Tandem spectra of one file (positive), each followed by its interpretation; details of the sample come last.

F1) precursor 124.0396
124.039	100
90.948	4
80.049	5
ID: Likely formula C6H5NO2 ([M+H]+, ion C6H6NO2+). A better scan would help confirm this. Estimated probability 0.74. Retention 413 s.
Ranked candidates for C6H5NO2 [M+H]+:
  nicotinic acid, O=C(O)c1cccnc1, p=26%
  Isonicotinic acid, O=C(O)c1ccncc1, p=8%
  2-hydroxy-4-iminocyclohexa-2,5-dien-1-one, N=C1C=CC(=O)C(O)=C1, p=3%
  none of these, p=63%
Peak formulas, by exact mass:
  80.049 C5H6N+ loss of CO2
  124.039 precursor

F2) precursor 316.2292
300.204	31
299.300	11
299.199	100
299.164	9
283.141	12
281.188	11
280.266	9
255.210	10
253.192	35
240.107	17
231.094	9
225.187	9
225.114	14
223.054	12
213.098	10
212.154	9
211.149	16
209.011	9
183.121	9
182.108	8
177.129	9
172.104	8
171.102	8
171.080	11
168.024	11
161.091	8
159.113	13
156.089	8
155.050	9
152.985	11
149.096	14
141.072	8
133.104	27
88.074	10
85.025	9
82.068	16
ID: Best ion formula, uncertain: C20H30NO2+. Retention 417 s.

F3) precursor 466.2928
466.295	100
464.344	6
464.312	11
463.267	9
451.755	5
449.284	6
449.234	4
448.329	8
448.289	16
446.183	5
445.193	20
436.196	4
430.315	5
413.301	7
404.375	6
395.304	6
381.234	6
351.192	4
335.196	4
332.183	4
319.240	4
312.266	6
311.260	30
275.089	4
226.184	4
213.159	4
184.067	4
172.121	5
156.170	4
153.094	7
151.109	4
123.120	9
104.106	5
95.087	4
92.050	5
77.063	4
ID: Best ion formula, uncertain: C22H45NO7P+. A better scan would help confirm this. Retention 417 s.

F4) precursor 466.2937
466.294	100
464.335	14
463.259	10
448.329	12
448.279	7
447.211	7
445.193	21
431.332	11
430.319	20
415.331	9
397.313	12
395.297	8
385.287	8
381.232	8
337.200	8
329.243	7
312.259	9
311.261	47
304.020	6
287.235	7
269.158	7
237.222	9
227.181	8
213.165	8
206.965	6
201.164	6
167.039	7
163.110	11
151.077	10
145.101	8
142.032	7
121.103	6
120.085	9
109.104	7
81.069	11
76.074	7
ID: Best ion formula, uncertain: C22H45NO7P+. A better scan would help confirm this. Retention 418 s.

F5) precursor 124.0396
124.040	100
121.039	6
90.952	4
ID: Best ion formula, uncertain: C6H6NO2+. A better scan would help confirm this. Retention 418 s.

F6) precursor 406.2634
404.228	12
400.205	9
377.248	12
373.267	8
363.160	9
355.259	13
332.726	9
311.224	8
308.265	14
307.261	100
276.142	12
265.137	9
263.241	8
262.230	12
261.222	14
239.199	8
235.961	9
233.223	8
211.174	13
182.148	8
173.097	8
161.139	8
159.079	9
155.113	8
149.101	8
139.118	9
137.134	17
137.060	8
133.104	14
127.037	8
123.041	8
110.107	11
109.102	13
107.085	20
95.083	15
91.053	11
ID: Best ion formula, uncertain: C20H40NO5S+. Estimated probability 0.59. Retention 418 s.
Peak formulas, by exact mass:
  107.085 C8H11+
  109.102 C8H13+
  133.104 C7H17S+
  137.060 C8H9O2+
  149.101 C7H17OS+
  173.097 C12H13O+
  261.222 C18H29O+
  307.261 C20H35O2+ loss of H5NO3S
  311.224 C18H31O4+ loss of C2H9NOS

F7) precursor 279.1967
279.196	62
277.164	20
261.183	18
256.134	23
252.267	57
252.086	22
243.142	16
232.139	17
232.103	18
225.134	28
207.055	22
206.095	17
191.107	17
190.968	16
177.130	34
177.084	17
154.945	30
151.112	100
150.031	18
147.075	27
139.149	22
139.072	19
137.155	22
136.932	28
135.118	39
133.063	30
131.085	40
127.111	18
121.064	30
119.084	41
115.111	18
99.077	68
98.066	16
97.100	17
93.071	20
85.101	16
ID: Best ion formula, uncertain: C17H27O3+. Much of the strong signal is not assigned to this ion. Retention 420 s.

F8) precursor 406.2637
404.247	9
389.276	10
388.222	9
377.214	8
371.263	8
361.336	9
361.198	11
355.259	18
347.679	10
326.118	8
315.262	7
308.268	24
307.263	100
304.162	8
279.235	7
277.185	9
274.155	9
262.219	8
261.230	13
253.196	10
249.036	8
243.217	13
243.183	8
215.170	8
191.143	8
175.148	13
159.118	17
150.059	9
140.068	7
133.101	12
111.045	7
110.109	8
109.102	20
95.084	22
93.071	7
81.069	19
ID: Best ion formula, uncertain: C20H40NO5S+. A better scan would help confirm this. Estimated probability 0.72. Retention 421 s.
Peak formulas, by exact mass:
  81.069 C6H9+
  93.071 C7H9+
  109.102 C8H13+
  111.045 C6H7O2+
  133.101 C10H13+
  150.059 C5H12NO2S+
  159.118 C12H15+
  175.148 C13H19+
  191.143 C13H19O+
  253.196 C19H25+
  277.185 C14H29O3S+
  279.235 C18H31O2+
  307.263 C20H35O2+ loss of H5NO3S

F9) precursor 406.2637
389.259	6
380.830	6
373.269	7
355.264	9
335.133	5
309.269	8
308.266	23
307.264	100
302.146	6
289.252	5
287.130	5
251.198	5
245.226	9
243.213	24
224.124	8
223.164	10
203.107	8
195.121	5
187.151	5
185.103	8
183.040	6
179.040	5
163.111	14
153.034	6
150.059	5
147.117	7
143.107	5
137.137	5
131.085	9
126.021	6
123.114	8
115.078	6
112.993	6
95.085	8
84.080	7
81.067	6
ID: Best ion formula, uncertain: C20H40NO5S+. A better scan would help confirm this. Estimated probability 0.72. Retention 422 s.
Peak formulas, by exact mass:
  84.080 C5H10N+
  95.085 C7H11+
  131.085 C10H11+
  143.107 C8H15O2+
  147.117 C11H15+
  150.059 C5H12NO2S+
  163.111 C11H15O+
  187.151 C11H23S+
  195.121 C12H19S+
  203.107 C13H15O2+
  245.226 C18H29+
  307.264 C20H35O2+ loss of H5NO3S

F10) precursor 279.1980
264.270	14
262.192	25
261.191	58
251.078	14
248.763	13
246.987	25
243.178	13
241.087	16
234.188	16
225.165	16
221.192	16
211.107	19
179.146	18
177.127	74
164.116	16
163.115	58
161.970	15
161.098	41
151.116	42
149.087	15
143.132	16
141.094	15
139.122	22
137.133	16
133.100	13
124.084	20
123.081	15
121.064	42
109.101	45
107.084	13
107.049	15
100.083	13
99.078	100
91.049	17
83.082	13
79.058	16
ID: Composition C17H27O3+; not identified further. A better scan would help confirm this. Much of the strong signal is not assigned to this ion. Retention 423 s.

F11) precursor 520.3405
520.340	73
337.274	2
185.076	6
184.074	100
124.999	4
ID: Probably LPC 18:2, C26H50NO7P, as [M+H]+. Estimated probability 0.84. Retention 427 s.
Peak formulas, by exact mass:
  184.074 C5H15NO4P+
  520.340 precursor

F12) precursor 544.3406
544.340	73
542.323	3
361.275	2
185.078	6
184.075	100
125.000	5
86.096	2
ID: A weak lead: LPC 20:4, C28H50NO7P, [M+H]+. Estimated probability 0.53. Retention 428 s.
Peak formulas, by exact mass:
  125.000 C2H6O4P+
  544.340 precursor

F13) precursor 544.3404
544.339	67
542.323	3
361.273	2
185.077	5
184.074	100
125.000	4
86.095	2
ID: A weak lead: LPC 20:4, C28H50NO7P, [M+H]+. Estimated probability 0.53. Retention 429 s.
Peak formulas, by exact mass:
  184.074 C5H15NO4P+
  544.339 precursor

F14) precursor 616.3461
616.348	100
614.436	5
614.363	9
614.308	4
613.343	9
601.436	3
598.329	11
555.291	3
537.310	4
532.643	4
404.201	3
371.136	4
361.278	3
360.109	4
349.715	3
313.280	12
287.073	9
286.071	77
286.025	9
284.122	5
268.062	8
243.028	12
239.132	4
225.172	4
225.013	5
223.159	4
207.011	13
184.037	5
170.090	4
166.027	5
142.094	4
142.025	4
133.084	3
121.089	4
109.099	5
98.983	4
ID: Likely formula C27H54NO12P ([M+H]+, ion C27H55NO12P+). A better scan would help confirm this. Estimated probability 0.80. Retention 429 s.
Ranked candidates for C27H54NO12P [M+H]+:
  CCCCCCCCCCCCCCCC(=O)OCC(O)COP(=O)(O)OCCNCC1(O)OCC(O)C(O)C1O, p=28%
  CCCCCCCCCCCCCCCC(=O)OC(CO)COP(=O)(O)OCCNCC1(O)OCC(O)C(O)C1O, p=9%
  none of these, p=63%
Peak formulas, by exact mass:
  166.027 C4H9NO4P+
  184.037 C4H11NO5P+
  268.062 C15H10NO4+
  360.109 C11H23NO10P+
  555.291 C25H48O11P+ loss of C2H7NO
  616.348 precursor

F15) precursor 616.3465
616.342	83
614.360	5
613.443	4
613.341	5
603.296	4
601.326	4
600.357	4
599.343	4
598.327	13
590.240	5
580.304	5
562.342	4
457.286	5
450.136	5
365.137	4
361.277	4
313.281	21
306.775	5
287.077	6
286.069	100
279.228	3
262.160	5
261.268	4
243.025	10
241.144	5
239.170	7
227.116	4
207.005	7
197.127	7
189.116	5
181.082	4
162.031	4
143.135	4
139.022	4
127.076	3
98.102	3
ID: Likely formula C27H54NO12P ([M+H]+, ion C27H55NO12P+). A better scan would help confirm this. Estimated probability 0.87. Retention 430 s.
Peak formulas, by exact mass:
  162.031 C5H9NO3P+
  207.005 C6H8O6P+
  241.144 C13H21O4+
  286.069 C8H17NO8P+
  287.077 C12H15O8+
  616.342 precursor

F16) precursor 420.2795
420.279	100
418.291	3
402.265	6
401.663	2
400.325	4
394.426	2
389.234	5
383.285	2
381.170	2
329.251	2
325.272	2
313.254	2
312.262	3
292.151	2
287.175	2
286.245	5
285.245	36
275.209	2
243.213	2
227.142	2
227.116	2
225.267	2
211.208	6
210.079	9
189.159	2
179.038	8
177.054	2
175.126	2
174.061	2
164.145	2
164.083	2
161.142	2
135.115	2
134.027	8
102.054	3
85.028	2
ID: Likely formula C21H41NO5S ([M+H]+, ion C21H42NO5S+). A better scan would help confirm this. Estimated probability 0.74. Retention 431 s.
Ranked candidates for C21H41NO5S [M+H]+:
  CCCCCCCCCCCCCC(=O)OCC(O)CSCC(NC)C(=O)O (in silico), p=11%
  none of these, p=89%
Peak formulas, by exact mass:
  85.028 C4H5O2+
  134.027 C4H8NO2S+
  164.145 C11H18N+
  177.054 C10H9O3+
  179.038 C6H11O4S+
  210.079 C7H16NO4S+
  211.208 C14H27O+
  227.142 C16H19O+
  313.254 C19H37OS+
  325.272 C20H37O3+ loss of CH5NO2S
  329.251 C19H37O2S+ loss of C2H5NO3
  389.234 C20H37O5S+ loss of CH5N
  402.265 C21H40NO4S+ loss of H2O
  420.279 precursor

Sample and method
Species: Mus musculus
Acquired on: maXis
Preparation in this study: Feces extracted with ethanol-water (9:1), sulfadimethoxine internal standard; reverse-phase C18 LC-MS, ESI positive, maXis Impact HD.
This injection: treatment: high-fat diet; genotype: Cd8a knockout; strain: C57Bl/6; time: 6 months; method: reverse phase C18, ESI positive, maXis Impact HD; health: NASH, obesity, CD8KO; antibiotics: none; extract: ethanol-water (9:1); material: feces
Data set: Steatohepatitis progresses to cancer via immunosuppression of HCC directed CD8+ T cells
